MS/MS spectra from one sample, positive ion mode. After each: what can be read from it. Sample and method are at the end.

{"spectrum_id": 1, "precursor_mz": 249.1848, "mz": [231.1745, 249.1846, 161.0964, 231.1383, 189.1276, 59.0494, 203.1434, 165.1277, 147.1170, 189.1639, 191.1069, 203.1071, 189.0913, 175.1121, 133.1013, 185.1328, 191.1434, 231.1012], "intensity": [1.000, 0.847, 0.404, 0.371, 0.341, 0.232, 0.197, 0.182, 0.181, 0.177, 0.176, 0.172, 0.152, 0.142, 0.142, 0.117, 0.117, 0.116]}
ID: Ion C16H25O2+, likely [M+H]+ of C16H24O2; structure open. Confidence 0.76. Elutes at 14.1 min.
Annotated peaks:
59.0494 C3H7O+
133.1013 C10H13+
147.1170 C11H15+
161.0964 C11H13O+ loss of C5H12O
165.1277 C11H17O+ loss of C5H8O
175.1121 C12H15O+ loss of C4H10O
185.1328 C14H17+ loss of C2H8O2
189.1276 C13H17O+ loss of C3H8O
189.1639 C14H21+ loss of C2H4O2
191.1069 C12H15O2+ loss of C4H10
191.1434 C13H19O+ loss of C3H6O
203.1434 C14H19O+ loss of C2H6O
231.1745 C16H23O+ loss of H2O
249.1846 precursor

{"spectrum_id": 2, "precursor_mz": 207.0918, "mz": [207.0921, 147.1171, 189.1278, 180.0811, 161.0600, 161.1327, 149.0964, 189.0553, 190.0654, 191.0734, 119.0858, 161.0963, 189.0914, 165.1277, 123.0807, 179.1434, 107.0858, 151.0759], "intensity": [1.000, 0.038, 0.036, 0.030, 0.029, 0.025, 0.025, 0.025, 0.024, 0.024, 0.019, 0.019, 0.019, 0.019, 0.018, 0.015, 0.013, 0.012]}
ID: Ion formula probably C14H11N2+. The call may need more than this one scan. Elutes at 14.2 min.

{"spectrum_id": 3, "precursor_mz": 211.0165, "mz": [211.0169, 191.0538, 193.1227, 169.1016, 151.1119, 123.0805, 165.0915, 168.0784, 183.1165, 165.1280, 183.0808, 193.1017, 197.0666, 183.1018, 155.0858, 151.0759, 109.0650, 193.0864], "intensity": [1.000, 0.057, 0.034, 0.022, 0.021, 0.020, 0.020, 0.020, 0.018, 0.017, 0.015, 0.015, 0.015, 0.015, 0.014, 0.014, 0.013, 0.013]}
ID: No confident formula. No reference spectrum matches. Elutes at 14.6 min.

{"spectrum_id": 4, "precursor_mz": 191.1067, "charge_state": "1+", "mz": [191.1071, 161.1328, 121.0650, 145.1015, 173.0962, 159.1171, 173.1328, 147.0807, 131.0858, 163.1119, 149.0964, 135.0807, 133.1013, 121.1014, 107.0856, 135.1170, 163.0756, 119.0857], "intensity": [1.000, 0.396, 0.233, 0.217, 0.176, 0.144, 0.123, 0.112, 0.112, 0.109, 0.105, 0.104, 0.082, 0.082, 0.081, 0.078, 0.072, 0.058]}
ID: Composition C12H15O2+; not identified further. Confidence 1.00. Elutes at 14.9 min.
Annotated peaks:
107.0856 C8H11+ loss of C4H4O2
119.0857 C9H11+ loss of C3H4O2
121.0650 C8H9O+ loss of C4H6O
121.1014 C9H13+ loss of C3H2O2
131.0858 C10H11+ loss of C2H4O2
133.1013 C10H13+ loss of C2H2O2
135.0807 C9H11O+ loss of C3H4O
135.1170 C10H15+ loss of C2O2
145.1015 C11H13+ loss of CH2O2
147.0807 C10H11O+ loss of C2H4O
149.0964 C10H13O+ loss of C2H2O
163.0756 C10H11O2+ loss of C2H4
163.1119 C11H15O+ loss of CO
173.0962 C12H13O+ loss of H2O
191.1071 precursor

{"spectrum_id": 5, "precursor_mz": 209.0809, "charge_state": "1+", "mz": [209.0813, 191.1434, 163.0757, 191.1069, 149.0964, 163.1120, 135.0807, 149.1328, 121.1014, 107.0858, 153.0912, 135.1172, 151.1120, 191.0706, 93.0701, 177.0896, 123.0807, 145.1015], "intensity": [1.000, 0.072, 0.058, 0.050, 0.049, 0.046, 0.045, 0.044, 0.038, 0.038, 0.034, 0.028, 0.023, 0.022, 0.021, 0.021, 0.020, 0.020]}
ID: Composition C11H13O4+; not identified further. Confidence 1.00. Elutes at 14.9 min.
Chance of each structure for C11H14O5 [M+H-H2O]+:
Genipin, COC(=O)C1=COC(O)C2C(CO)=CCC12 0.18
other 0.82
Annotated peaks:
93.0701 C7H9+
107.0858 C8H11+
121.1014 C9H13+ loss of C2O4
123.0807 C8H11O+ loss of C3H2O3
135.0807 C9H11O+ loss of C2H2O3
153.0912 C9H13O2+ loss of C2O2
163.0757 C10H11O2+ loss of CH2O2
191.0706 C11H11O3+ loss of H2O
209.0813 precursor

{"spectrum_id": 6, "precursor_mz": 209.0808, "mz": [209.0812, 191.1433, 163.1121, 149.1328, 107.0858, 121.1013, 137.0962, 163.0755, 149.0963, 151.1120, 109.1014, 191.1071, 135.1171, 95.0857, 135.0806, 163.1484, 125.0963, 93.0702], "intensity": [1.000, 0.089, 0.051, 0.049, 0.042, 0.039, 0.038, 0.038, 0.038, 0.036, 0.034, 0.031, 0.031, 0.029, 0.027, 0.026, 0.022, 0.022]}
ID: Composition C11H13O4+; not identified further. Confidence 1.00. Elutes at 15.6 min.
Chance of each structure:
Genipin, COC(=O)C1=COC(O)C2C(CO)=CCC12 as [M+H-H2O]+ 0.10
8,13-dioxatetracyclo[4.3.3.12,5.01,6]tridecane-7,9-dione, O=C1OC(=O)C23CCCC12C1CCC3O1 as [M+H]+ 0.06
other 0.84
Annotated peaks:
93.0702 C7H9+
95.0857 C7H11+
107.0858 C8H11+
109.1014 C8H13+ loss of C3O4
121.1013 C9H13+ loss of C2O4
125.0963 C8H13O+ loss of C3O3
135.0806 C9H11O+ loss of C2H2O3
137.0962 C9H13O+ loss of C2O3
163.0755 C10H11O2+ loss of CH2O2
209.0812 precursor

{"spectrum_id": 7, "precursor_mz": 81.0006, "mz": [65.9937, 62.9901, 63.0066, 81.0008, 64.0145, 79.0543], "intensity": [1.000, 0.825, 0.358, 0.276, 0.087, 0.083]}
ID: Ion CH5O2S+, likely [M+H]+ of CH4O2S; structure open. Elutes at 15.7 min.

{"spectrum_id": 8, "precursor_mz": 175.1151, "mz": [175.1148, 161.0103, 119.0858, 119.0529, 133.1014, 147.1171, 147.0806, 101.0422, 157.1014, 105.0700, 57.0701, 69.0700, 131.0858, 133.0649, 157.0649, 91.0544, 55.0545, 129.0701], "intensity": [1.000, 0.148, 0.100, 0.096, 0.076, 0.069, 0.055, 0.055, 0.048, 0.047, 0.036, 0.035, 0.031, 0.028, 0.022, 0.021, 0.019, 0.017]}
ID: Ion formula probably C9H19OS+. The call may need more than this one scan. Elutes at 15.7 min.

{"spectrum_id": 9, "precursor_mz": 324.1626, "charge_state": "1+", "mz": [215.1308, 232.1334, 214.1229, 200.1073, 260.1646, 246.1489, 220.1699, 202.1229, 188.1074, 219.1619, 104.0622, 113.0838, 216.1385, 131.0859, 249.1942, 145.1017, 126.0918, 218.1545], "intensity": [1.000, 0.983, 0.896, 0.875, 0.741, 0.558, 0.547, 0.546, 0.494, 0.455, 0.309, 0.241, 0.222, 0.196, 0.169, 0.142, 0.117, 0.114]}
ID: Ion formula probably C17H26NO3S+. Confidence 0.58. Elutes at 16.3 min.
Annotated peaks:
104.0622 C8H8+•
126.0918 C7H12NO+
131.0859 C10H11+
145.1017 C11H13+
188.1074 C12H14NO+
200.1073 C13H14NO+
202.1229 C13H16NO+
214.1229 C14H16NO+
215.1308 C14H17NO+•
216.1385 C14H18NO+
218.1545 C14H20NO+
219.1619 C14H21NO+•
220.1699 C14H22NO+
232.1334 C14H18NO2+ loss of C3H8OS
246.1489 C15H20NO2+ loss of C2H6OS
260.1646 C16H22NO2+ loss of CH4OS

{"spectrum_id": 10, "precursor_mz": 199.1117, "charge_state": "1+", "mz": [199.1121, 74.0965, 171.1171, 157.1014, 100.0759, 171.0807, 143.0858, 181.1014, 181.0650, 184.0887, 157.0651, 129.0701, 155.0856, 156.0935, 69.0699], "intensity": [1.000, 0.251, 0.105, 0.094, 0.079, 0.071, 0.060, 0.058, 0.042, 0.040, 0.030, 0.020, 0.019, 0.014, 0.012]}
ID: Composition C14H15O+; not identified further. Confidence 1.00. Elutes at 16.5 min.
Annotated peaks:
69.0699 C5H9+
129.0701 C10H9+ loss of C4H6O
143.0858 C11H11+ loss of C3H4O
155.0856 C12H11+ loss of C2H4O
157.0651 C11H9O+ loss of C3H6
157.1014 C12H13+ loss of C2H2O
171.0807 C12H11O+ loss of C2H4
171.1171 C13H15+ loss of CO
181.1014 C14H13+ loss of H2O
184.0887 C13H12O+•
199.1121 precursor

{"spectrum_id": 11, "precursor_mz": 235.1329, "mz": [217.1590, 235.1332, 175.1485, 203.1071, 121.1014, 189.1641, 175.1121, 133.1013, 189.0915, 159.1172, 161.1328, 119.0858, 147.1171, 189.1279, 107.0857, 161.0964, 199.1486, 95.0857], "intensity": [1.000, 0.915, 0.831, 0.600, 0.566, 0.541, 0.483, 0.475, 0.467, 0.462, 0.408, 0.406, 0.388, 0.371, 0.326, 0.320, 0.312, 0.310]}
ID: Mass differences fit CH4O to 203.1071, C2H6O to 189.0915, C2H4O2 to 175.1121, C2H2O3 to 161.1328. Fragments with one fitting formula: 161.1328 C12H17+, 159.1172 C12H15+, 147.1171 C11H15+, 133.1013 C10H13+, 121.1014 C9H13+, 119.0858 C9H11+, 107.0857 C8H11+, 95.0857 C7H11+. No confident formula. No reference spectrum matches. Elutes at 16.7 min.

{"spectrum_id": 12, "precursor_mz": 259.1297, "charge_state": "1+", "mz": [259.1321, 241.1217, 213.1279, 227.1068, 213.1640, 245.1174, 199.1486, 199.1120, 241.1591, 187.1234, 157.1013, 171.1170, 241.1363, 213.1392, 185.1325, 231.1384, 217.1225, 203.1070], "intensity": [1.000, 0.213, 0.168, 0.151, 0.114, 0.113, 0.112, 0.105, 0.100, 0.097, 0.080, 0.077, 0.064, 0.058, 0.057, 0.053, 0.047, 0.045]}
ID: Composition C14H20NaO3+; not identified further. Another ion of the same compound would help confirm this. Elutes at 16.9 min.

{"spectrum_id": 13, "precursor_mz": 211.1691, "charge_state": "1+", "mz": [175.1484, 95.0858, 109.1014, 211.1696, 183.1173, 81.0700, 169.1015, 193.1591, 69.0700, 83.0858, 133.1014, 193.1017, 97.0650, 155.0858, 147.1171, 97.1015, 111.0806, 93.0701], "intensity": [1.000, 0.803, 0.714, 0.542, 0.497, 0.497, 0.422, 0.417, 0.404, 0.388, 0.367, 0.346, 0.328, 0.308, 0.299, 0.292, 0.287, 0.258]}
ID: Ion C13H23O2+, likely [M+H]+ of C13H22O2; structure open. Confidence 0.76. Elutes at 17.0 min.
Annotated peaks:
69.0700 C5H9+
81.0700 C6H9+
83.0858 C6H11+
93.0701 C7H9+
95.0858 C7H11+
97.0650 C6H9O+
97.1015 C7H13+
109.1014 C8H13+
111.0806 C7H11O+
133.1014 C10H13+ loss of C3H10O2
147.1171 C11H15+ loss of C2H8O2
175.1484 C13H19+ loss of 2 H2O
193.1591 C13H21O+ loss of H2O
211.1696 precursor

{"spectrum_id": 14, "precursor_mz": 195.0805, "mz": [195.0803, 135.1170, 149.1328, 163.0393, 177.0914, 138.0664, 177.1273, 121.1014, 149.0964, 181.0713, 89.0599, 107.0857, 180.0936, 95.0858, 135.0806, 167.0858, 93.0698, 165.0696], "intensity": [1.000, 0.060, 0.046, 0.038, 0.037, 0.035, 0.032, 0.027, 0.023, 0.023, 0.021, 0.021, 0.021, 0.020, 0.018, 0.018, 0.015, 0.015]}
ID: Ion formula probably C14H11O+. The call may need more than this one scan. Elutes at 17.0 min.

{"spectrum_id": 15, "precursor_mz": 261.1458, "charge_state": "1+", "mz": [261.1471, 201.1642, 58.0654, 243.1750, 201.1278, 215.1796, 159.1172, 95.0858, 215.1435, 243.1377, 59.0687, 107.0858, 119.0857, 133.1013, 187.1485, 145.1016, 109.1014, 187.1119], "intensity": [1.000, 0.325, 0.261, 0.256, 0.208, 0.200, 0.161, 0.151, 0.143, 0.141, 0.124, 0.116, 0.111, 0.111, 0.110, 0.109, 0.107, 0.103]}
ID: Ion formula probably C14H22NaO3+. Another ion of the same compound would help confirm this. Confidence 0.89. Elutes at 18.4 min.
Annotated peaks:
95.0858 C7H11+
107.0858 C8H11+
109.1014 C8H13+
119.0857 C9H11+
133.1013 C10H13+
145.1016 C11H13+
159.1172 C12H15+
187.1119 C13H15O+ loss of CH7NaO2
187.1485 C14H19+ loss of H3NaO3
201.1278 C14H17O+ loss of H5NaO2
261.1471 precursor

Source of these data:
Mass spectrometer: Q Exactive HF
Sample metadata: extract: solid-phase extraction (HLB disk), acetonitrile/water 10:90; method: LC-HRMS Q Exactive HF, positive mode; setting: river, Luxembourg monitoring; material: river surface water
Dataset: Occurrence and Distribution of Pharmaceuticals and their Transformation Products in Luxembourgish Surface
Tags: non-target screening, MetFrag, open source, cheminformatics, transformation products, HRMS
